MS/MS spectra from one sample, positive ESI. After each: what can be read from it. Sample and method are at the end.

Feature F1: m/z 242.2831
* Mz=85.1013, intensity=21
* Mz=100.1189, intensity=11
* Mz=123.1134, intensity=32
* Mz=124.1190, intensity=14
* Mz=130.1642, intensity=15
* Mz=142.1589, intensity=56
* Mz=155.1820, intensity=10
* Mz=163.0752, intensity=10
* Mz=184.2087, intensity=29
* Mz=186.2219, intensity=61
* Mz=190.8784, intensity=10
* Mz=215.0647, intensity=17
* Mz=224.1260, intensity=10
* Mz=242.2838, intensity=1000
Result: Composition C16H36N+; not identified further. RT 9.2 min.

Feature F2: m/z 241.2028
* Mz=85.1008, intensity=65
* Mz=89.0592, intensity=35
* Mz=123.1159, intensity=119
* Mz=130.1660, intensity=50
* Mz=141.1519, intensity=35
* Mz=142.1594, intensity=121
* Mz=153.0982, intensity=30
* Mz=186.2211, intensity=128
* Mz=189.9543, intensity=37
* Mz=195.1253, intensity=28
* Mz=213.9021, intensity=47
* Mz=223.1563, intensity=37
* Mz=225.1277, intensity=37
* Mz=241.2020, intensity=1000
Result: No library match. Formula: undetermined. By mass alone: 142.1594 C9H20N+. RT 8.9 min.

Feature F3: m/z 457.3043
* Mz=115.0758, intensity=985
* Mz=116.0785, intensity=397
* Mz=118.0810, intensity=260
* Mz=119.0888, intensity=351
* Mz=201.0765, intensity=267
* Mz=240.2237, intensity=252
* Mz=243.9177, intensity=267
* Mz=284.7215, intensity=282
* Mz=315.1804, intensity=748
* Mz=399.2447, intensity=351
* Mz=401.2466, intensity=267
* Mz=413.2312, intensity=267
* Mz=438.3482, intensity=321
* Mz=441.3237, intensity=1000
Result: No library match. Formula: undetermined. By mass alone: 115.0758 C6H11O2+. RT 9.3 min.

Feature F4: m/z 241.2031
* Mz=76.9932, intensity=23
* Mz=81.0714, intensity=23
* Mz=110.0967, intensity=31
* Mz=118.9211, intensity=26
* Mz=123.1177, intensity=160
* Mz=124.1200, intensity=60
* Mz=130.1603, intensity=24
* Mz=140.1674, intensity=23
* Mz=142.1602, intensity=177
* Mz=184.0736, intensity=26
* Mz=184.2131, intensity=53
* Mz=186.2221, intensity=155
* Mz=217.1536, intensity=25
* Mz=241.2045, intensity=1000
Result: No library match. Formula: undetermined. By mass alone: 110.0967 C7H12N+. RT 9.2 min.

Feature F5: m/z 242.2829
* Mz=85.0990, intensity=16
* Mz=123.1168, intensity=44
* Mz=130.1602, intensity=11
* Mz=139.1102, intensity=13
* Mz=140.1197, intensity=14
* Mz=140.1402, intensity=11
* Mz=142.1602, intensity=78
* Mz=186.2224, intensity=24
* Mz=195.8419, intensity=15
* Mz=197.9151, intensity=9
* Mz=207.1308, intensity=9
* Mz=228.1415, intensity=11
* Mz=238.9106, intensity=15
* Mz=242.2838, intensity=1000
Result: Tentative composition C16H36N+. RT 9.0 min.

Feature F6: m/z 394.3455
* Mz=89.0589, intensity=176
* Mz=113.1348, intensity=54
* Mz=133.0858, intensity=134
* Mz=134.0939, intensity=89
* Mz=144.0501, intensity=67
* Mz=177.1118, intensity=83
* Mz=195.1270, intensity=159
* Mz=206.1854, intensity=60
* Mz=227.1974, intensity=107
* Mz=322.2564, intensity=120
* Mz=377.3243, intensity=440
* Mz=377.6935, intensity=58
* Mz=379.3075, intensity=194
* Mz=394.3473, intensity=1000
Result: Tentative composition C28H44N+. A better scan would help confirm this. RT 9.1 min.

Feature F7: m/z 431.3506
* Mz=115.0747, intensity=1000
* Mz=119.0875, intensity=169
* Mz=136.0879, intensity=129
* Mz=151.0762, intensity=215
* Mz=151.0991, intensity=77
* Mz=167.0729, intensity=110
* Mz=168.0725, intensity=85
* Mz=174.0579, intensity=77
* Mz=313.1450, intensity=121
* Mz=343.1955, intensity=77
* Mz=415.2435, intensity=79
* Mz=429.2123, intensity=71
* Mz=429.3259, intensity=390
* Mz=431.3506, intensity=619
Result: Tentative composition C28H47O3+. A better scan would help confirm this. RT 9.3 min.
Peak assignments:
- 115.0747: C6H11O2+
- 136.0879: C9H12O+•
- 431.3506: C28H47O3+ precursor

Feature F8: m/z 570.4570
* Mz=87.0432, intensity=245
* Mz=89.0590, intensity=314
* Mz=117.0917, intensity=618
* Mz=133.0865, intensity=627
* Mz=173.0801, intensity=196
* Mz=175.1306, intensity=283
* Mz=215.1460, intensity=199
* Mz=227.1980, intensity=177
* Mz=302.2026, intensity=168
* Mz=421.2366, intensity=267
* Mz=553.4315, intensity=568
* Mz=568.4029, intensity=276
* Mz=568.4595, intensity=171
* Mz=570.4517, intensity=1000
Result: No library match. Formula: undetermined. Mass differences fit NH3 to 553.4315. By mass alone: 133.0865 C6H13O3+, 117.0917 C6H13O2+, 89.0590 C4H9O2+, 87.0432 C4H7O2+. Commonly read as 133.0865 (polyethylene glycol unit), 89.0590 (polyethylene glycol unit), though other structures fit. RT 9.0 min.

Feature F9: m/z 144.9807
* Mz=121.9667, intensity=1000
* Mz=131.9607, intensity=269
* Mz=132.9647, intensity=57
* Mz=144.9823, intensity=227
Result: Tentative composition C2H7ClO3P+. A better scan would help confirm this. Much of the strong signal is not assigned to this ion. RT 9.3 min.

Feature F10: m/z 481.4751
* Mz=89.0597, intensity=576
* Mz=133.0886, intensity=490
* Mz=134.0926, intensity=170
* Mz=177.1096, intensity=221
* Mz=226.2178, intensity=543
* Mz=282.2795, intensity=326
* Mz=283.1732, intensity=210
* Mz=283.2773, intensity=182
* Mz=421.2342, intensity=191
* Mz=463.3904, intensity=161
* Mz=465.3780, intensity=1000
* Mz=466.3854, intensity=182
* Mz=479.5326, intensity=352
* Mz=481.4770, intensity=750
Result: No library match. Formula: undetermined. By mass alone: 89.0597 C4H9O2+. Commonly read as 89.0597 (polyethylene glycol unit), though other structures fit. RT 9.1 min.

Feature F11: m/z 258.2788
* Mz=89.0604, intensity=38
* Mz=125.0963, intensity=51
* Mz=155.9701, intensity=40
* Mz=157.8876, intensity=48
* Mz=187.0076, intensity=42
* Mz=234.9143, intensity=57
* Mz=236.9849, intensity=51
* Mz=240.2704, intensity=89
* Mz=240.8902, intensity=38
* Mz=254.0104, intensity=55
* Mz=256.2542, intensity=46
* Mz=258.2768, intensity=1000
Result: Tentative composition C16H36NO+. RT 8.9 min.

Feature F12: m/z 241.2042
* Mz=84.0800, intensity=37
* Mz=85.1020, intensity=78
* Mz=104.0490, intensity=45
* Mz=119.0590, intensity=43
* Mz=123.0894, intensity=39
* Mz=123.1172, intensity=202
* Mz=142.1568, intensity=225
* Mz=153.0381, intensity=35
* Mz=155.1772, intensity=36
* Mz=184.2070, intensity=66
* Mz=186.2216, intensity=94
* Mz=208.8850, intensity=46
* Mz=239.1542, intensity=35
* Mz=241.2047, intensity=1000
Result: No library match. Formula: undetermined. RT 9.3 min.

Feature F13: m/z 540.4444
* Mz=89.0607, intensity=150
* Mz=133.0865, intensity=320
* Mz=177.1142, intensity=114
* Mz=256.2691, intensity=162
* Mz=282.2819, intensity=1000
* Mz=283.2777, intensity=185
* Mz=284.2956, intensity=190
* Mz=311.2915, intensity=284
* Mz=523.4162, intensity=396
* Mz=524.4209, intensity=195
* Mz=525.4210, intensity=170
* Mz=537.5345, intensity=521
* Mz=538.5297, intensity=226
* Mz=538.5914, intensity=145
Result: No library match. Formula: undetermined. Mass differences fit NH3 to 523.4162. By mass alone: 133.0865 C6H13O3+. Commonly read as 133.0865 (polyethylene glycol unit), though other structures fit. RT 8.9 min.

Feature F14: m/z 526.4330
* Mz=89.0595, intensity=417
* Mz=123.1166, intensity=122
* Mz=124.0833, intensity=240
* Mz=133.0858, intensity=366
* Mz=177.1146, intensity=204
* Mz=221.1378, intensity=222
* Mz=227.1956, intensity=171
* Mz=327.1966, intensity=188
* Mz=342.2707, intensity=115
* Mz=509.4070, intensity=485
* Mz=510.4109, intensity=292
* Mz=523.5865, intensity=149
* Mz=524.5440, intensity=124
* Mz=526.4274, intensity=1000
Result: Tentative composition C27H60NO8+. This spectrum alone may not be enough to confirm it. RT 9.1 min.

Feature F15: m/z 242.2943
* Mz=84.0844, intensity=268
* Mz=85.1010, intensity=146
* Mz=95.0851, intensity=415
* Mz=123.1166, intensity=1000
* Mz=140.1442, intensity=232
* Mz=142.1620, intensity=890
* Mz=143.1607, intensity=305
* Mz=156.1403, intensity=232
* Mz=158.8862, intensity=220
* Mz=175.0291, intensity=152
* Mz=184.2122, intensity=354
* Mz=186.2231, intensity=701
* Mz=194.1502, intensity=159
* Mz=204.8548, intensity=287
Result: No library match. Formula: undetermined. RT 9.3 min.

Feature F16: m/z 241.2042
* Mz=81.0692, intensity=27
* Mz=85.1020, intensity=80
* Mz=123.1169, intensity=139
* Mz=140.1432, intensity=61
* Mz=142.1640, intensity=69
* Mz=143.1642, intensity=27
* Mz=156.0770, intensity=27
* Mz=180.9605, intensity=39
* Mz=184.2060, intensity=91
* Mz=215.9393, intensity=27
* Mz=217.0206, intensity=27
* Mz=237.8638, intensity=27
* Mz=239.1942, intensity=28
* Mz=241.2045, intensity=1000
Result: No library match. Formula: undetermined. RT 9.1 min.

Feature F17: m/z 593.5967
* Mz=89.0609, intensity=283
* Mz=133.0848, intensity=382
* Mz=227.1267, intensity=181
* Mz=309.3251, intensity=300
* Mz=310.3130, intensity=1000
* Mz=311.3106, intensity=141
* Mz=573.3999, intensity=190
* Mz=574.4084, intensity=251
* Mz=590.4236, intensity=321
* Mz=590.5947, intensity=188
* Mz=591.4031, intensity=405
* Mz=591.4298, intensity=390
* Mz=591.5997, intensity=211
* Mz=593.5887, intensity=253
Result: Tentative composition C38H77N2O2+. Much of the strong signal is not assigned to this ion. RT 8.9 min.

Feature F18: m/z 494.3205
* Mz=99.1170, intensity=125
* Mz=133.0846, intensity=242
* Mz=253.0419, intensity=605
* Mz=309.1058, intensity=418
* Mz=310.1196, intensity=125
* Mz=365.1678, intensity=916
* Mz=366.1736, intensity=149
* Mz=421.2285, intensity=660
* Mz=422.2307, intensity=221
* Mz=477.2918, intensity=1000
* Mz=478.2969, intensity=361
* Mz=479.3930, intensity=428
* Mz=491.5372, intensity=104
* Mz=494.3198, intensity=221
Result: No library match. Formula: undetermined. Mass differences fit NH3 to 477.2918. By mass alone: 99.1170 C7H15+. RT 8.9 min.

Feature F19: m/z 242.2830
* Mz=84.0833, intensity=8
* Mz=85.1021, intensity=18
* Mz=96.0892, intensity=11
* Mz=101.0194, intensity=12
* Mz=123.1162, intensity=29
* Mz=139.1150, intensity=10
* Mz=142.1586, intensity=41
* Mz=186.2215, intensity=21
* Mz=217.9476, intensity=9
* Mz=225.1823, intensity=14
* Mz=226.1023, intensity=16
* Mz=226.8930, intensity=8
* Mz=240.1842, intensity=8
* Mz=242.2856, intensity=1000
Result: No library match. Ranked ion formulas (unconfirmed): C16H36N+, score 0.17. By mass alone: 142.1586 C9H20N+. RT 8.9 min.

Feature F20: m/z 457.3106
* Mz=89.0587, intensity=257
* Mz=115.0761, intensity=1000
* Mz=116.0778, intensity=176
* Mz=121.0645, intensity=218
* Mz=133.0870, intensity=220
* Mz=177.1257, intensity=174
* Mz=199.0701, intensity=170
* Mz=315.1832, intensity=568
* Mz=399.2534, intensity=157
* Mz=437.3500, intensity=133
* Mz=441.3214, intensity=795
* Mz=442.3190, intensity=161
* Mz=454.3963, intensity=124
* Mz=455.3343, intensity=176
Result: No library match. Formula: undetermined. By mass alone: 115.0761 C6H11O2+, 89.0587 C4H9O2+. Commonly read as 89.0587 (polyethylene glycol unit), though other structures fit. RT 9.2 min.

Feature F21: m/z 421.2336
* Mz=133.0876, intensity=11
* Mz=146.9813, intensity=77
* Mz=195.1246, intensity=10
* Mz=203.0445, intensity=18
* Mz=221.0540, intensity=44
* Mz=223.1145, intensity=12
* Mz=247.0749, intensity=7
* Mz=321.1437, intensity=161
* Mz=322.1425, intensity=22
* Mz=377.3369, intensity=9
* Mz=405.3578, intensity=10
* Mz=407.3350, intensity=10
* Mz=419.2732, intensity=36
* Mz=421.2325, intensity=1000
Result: [M+Na]+ of C18H39O7P; best candidate, uncertain: Tri(butoxyethyl)phosphate, CCCCOCCOP(=O)(OCCOCCCC)OCCOCCCC. Likely class: Organic phosphoric acids and derivatives. A better scan would help confirm this. RT 9.2 min.
Candidates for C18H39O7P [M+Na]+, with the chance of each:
- Tri(butoxyethyl)phosphate, CCCCOCCOP(=O)(OCCOCCCC)OCCOCCCC (58%)
- not listed (42%)
Peak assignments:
- 146.9813: C2H5NaO4P+
- 203.0445: C6H13NaO4P+
- 221.0540: C6H15NaO5P+
- 321.1437: C12H27NaO6P+
- 421.2325: C18H39NaO7P+ precursor

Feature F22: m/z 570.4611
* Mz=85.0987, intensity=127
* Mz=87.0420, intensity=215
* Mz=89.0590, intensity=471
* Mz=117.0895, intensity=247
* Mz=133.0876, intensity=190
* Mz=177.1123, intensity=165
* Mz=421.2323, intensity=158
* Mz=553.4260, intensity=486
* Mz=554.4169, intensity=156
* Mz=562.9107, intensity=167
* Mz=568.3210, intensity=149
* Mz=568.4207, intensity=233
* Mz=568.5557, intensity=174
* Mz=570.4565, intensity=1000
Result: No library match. Formula: undetermined. By mass alone: 89.0590 C4H9O2+. Commonly read as 89.0590 (polyethylene glycol unit), though other structures fit. RT 9.1 min.

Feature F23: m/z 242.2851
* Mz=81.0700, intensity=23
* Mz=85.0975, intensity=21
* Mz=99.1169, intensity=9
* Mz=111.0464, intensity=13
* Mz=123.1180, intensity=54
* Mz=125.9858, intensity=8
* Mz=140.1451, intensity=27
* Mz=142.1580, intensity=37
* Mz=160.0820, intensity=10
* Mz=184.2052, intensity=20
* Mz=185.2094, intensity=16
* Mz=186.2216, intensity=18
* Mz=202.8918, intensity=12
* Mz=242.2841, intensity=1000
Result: Composition C16H36N+; not identified further. RT 9.3 min.

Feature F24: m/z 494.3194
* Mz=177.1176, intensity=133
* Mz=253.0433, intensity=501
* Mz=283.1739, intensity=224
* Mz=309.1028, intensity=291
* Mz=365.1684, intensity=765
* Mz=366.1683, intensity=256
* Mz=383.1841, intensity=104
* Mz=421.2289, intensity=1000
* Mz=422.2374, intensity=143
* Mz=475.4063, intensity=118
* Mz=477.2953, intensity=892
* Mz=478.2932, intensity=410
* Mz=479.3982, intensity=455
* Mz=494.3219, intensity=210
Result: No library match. Ranked ion formulas (unconfirmed): C24H45N3NaO6+, score 0.98. Top candidate: [M+Na]+ of C24H45N3O6. Assuming C24H45N3NaO6+: fragments: 477.2953 C24H42N2NaO6+, 421.2289 C20H34N2NaO6+, 365.1684 C16H26N2NaO6+, 253.0433 C8H10N2NaO6+. RT 8.9 min.

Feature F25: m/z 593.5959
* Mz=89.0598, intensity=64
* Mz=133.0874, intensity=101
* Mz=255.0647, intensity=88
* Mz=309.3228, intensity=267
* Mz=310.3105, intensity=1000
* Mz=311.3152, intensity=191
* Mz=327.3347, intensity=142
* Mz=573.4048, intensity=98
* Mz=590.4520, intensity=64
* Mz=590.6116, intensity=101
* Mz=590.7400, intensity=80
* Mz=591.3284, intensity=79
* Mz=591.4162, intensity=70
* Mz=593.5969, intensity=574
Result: Tentative composition C38H77N2O2+. RT 9.0 min.
Candidates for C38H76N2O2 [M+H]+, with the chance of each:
- CCCCCCCCCCCCCCCCCC(=O)NCCNC(=O)CCCCCCCCCCCCCCCCC (43%)
- CC(C)CCCCCCCCCCCCCCC(=O)NCCNC(=O)CCCCCCCCCCCCCCC(C)C (7%)
- not listed (50%)
Peak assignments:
- 310.3105: C20H40NO+
- 327.3347: C20H43N2O+
- 593.5969: C38H77N2O2+ precursor

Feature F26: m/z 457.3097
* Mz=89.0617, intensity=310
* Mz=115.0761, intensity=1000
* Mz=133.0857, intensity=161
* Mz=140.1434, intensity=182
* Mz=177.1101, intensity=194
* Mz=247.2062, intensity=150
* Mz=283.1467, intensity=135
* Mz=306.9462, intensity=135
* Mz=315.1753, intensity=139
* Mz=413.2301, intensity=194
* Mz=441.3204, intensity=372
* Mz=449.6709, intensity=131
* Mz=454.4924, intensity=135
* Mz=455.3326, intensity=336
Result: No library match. Formula: undetermined. By mass alone: 140.1434 C9H18N+, 115.0761 C6H11O2+. RT 9.2 min.

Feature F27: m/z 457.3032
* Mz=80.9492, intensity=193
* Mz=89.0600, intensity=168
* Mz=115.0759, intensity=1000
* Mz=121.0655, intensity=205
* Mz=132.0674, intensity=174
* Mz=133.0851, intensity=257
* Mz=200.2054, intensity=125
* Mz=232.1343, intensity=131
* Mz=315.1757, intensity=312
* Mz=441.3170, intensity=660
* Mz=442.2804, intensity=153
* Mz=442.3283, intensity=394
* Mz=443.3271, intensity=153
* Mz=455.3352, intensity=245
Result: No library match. Formula: undetermined. By mass alone: 121.0655 C8H9O+, 115.0759 C6H11O2+, 89.0600 C4H9O2+. Commonly read as 89.0600 (polyethylene glycol unit), though other structures fit. RT 9.4 min.

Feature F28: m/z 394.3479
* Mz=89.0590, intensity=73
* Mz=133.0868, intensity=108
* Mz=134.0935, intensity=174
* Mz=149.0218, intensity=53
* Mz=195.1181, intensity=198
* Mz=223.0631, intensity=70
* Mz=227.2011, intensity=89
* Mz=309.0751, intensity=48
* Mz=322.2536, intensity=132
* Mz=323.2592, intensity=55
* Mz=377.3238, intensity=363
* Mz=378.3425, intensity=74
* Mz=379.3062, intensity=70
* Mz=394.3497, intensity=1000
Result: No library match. Formula: undetermined. By mass alone: 89.0590 C4H9O2+. Commonly read as 89.0590 (polyethylene glycol unit), though other structures fit. RT 9.1 min.

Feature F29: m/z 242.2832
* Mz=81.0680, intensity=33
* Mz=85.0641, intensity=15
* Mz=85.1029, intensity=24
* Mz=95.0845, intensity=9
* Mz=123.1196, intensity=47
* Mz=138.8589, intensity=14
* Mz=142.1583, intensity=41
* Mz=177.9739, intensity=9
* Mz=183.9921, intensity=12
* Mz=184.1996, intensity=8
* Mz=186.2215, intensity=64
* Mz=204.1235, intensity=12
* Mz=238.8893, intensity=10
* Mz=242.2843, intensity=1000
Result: Composition C16H36N+; not identified further. RT 9.0 min.

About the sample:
Mass spectrometer: maXis
Study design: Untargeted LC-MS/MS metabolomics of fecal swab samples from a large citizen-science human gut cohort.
Run type: blank
Data set: AmericanGut3K dataset
Tags: Fecal
